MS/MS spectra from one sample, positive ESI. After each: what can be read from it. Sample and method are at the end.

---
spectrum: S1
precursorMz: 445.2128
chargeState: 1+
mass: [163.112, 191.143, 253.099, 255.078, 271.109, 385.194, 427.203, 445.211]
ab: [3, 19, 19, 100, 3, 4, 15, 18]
Formula: undetermined. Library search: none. Retention time: 567 s.

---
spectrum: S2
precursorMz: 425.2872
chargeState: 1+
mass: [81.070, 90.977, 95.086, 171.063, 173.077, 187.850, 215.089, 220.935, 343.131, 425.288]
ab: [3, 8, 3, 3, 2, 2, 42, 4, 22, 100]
Small ions: 95.086 C7H11+, 81.070 C6H9+. Formula: undetermined. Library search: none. Retention time: 584 s.

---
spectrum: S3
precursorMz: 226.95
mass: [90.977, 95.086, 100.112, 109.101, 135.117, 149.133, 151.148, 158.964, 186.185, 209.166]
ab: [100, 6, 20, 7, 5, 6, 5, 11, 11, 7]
Reads as salt cluster ion (C3H3O6Na4+). Retention time: 582 s.

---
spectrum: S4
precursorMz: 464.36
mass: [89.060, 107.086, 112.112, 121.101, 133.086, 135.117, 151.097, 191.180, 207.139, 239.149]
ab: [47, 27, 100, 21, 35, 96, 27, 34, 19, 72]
Small ions: 135.117 C10H15+, 121.101 C9H13+, 112.112 C7H14N+, 107.086 C8H11+, 89.060 C4H9O2+. Commonly read as 89.060 (polyethylene glycol unit), though other structures fit. Formula: undetermined. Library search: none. Retention time: 581 s.

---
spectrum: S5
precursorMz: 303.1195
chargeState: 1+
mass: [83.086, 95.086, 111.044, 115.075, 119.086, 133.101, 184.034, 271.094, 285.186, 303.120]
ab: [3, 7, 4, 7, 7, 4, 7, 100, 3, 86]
Small ions: 119.086 C9H11+, 95.086 C7H11+. Formula: undetermined. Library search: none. Retention time: 572 s.

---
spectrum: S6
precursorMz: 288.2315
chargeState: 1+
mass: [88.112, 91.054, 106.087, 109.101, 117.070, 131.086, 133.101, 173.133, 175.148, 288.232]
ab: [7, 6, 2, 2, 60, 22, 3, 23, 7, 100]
Small ions: 173.133 C13H17+, 131.086 C10H11+, 117.070 C9H9+, 91.054 C7H7+, 88.112 C5H14N+. Formula: undetermined. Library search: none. Retention time: 564 s.

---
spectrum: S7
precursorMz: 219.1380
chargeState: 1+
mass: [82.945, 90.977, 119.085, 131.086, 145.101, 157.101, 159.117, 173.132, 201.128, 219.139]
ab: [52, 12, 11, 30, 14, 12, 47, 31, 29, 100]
Small ions: 173.132 C13H17+, 159.117 C12H15+, 157.101 C12H13+, 145.101 C11H13+, 131.086 C10H11+, 119.085 C9H11+. Formula: undetermined. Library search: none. Retention time: 575 s.

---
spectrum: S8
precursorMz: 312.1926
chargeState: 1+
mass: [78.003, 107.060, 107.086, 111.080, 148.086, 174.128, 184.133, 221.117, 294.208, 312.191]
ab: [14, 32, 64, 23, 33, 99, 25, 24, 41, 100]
Small ions: 174.128 C12H16N+, 148.086 C8H10N3+, 107.086 C8H11+, 107.060 C6H7N2+. Formula: undetermined. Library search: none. Retention time: 563 s.

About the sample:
Source given for the study: environmental samples
Acquired on: Q Exactive
Sample: extract: PPL solid phase extraction; material: coral reef seawater dissolved organic matter; setting: coral reef
Dataset: Coral Reef DOM - HRAMP
